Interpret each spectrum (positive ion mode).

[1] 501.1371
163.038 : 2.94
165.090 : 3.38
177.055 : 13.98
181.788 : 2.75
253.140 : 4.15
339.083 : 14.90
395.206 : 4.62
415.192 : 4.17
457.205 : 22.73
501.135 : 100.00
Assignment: Ion formula probably C23H26NaO11+. It comes off at 4.8 min.

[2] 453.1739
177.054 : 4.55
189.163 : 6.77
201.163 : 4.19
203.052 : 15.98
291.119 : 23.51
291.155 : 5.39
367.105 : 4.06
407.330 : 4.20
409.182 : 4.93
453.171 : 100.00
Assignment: Not annotated. It comes off at 4.8 min.

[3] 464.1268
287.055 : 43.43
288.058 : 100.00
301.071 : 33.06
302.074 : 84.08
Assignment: Ion formula C22H23O11+; adduct and structure open. The selected precursor is its M+1 isotope peak. It comes off at 4.9 min.

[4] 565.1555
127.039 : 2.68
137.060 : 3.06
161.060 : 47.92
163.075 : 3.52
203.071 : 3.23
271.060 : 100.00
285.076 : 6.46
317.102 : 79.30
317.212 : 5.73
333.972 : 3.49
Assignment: [M+H]+ of C26H28O14; probably Apiin, O=c1cc(-c2ccc(O)cc2)oc2cc(OC3OC(CO)C(O)C(O)C3OC3OCC(O)(CO)C3O)cc(O)c12 or a near isomer. Class: Flavonoids. It comes off at 4.9 min.
Possible structures for C26H28O14 [M+H]+ (probability): Apiin, O=c1cc(-c2ccc(O)cc2)oc2cc(OC3OC(CO)C(O)C(O)C3OC3OCC(O)(CO)C3O)cc(O)c12, p=0.88; something else, p=0.12
Peak assignments: m/z 161.060 C10H9O2+; m/z 271.060 C15H11O5+; m/z 285.076 C16H13O5+; m/z 317.102 C17H17O6+

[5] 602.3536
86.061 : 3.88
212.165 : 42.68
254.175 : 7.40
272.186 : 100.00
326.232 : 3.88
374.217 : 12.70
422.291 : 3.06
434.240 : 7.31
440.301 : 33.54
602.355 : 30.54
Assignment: Ion formula probably C31H48N5O7+. A better scan would help confirm this. It comes off at 4.9 min.
Peak assignments: m/z 212.165 C12H22NO2+; m/z 254.175 C14H24NO3+; m/z 272.186 C14H26NO4+; m/z 434.240 C21H32N5O5+; m/z 602.355 precursor

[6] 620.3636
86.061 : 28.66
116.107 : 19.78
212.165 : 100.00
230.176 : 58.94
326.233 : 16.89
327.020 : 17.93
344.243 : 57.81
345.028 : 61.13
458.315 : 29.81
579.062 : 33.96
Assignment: Small ions: 116.107 C6H14NO+, 86.061 C4H8NO+. It comes off at 4.9 min.

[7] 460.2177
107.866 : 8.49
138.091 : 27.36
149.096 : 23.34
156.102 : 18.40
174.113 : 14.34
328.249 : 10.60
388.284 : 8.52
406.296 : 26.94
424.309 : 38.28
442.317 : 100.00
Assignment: Ion formula C21H34NO10+; adduct and structure open. A better scan would help confirm this. It comes off at 5.0 min.

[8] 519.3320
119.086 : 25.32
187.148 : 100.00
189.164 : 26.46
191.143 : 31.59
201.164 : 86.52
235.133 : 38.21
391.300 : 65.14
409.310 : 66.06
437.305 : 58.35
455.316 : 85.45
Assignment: [M+H]+ of C30H46O7; probably CC1(C)CCC2(C(=O)O)CCC3(C)C(=CCC4C5(C)CC(O)C(O)C(C)(C(=O)O)C5CCC43C)C2C1O or a near isomer. Class: Prenol lipids. It comes off at 5.1 min.
Peak assignments: m/z 119.086 C9H11+; m/z 187.148 C14H19+; m/z 189.164 C14H21+; m/z 191.143 C13H19O+; m/z 201.164 C15H21+; m/z 235.133 C14H19O3+; m/z 391.300 C28H39O+; m/z 409.310 C28H41O2+; m/z 437.305 C29H41O3+; m/z 455.316 C29H43O4+

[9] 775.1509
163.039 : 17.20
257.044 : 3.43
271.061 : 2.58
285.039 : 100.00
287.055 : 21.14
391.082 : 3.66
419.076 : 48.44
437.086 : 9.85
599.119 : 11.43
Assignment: Ion formula probably C38H31O18+. It comes off at 5.1 min.
Peak assignments: m/z 163.039 C9H7O3+; m/z 285.039 C15H9O6+; m/z 287.055 C15H11O6+; m/z 419.076 C23H15O8+; m/z 437.086 C23H17O9+; m/z 599.119 C32H23O12+

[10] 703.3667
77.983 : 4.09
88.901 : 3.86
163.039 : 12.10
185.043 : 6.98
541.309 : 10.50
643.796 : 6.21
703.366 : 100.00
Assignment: Ion formula probably C36H56NaO12+. It comes off at 5.1 min.

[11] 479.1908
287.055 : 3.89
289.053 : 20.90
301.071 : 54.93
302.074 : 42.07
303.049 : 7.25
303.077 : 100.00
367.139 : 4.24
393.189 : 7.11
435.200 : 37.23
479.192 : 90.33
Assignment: Ion C22H32NaO10+, likely [M+Na]+ of C22H32O10; structure open. It comes off at 5.1 min.

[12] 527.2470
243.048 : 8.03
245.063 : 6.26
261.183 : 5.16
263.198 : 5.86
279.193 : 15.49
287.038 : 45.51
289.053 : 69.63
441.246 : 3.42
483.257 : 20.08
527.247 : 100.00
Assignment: Ion C24H40NaO11+, likely [M+Na]+ of C24H40O11; structure open. It comes off at 5.1 min.
Peak assignments: m/z 243.048 C8H12NaO7+; m/z 245.063 C8H14NaO7+; m/z 261.183 C15H26NaO2+; m/z 263.198 C15H28NaO2+; m/z 279.193 C15H28NaO3+; m/z 287.038 C9H12NaO9+; m/z 289.053 C9H14NaO9+; m/z 441.246 C21H38NaO8+; m/z 483.257 C23H40NaO9+; m/z 527.247 precursor

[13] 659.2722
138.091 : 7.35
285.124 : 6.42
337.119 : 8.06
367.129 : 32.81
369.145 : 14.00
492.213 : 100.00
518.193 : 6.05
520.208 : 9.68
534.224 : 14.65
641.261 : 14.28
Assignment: Ion formula probably C35H39N4O9+. It comes off at 5.1 min.
Peak assignments: m/z 138.091 C8H12NO+; m/z 285.124 C16H17N2O3+; m/z 337.119 C19H17N2O4+; m/z 367.129 C20H19N2O5+; m/z 369.145 C20H21N2O5+; m/z 492.213 C27H30N3O6+; m/z 518.193 C28H28N3O7+; m/z 520.208 C28H30N3O7+; m/z 534.224 C29H32N3O7+; m/z 641.261 C35H37N4O8+

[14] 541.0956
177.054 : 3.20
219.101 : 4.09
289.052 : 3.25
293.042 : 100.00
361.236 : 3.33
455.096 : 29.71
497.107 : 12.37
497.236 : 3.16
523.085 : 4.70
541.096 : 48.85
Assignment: [M+Na]+ of C24H22O13; probably O=C(O)CC(=O)OCC1OC(Oc2cc(O)c3c(=O)cc(-c4ccc(O)cc4)oc3c2)C(O)C(O)C1O or a near isomer. It comes off at 5.2 min.
Possible structures for C24H22O13 [M+Na]+ (probability): O=C(O)CC(=O)OCC1OC(Oc2cc(O)c3c(=O)cc(-c4ccc(O)cc4)oc3c2)C(O)C(O)C1O, p=0.16; Malonylgenistin, O=C(O)CC(=O)OCC1OC(Oc2cc(O)c3c(=O)c(-c4ccc(O)cc4)coc3c2)C(O)C(O)C1O, p=0.06; something else, p=0.78
Peak assignments: m/z 219.101 C13H15O3+; m/z 293.042 C15H10NaO5+; m/z 455.096 C21H20NaO10+; m/z 497.107 C23H22NaO11+; m/z 523.085 C24H20NaO12+; m/z 541.096 precursor

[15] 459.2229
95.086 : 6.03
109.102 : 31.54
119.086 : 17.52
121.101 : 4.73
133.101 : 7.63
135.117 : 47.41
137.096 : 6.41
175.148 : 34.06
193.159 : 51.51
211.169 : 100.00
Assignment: [M+H]+ of C22H34O10; a weak lead is CC1=CC(=O)CC(C)(C)C1CCC(C)OC1OC(COC(=O)CC(=O)O)C(O)C(O)C1O or something close to it. Class: Fatty Acyls. It comes off at 5.2 min.
Possible structures for C22H34O10 [M+H]+ (probability): CC1=CC(=O)CC(C)(C)C1CCC(C)OC1OC(COC(=O)CC(=O)O)C(O)C(O)C1O, p=0.70; something else, p=0.30
Peak assignments: m/z 95.086 C7H11+; m/z 109.102 C8H13+; m/z 119.086 C9H11+; m/z 121.101 C9H13+; m/z 133.101 C10H13+; m/z 135.117 C10H15+; m/z 137.096 C9H13O+; m/z 175.148 C13H19+; m/z 193.159 C13H21O+; m/z 211.169 C13H23O2+

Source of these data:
Sample origin: Monarda punctata
Instrument: Orbitrap Fusion
Material: leaf
Setting: botanical garden, adult live plants
Dataset: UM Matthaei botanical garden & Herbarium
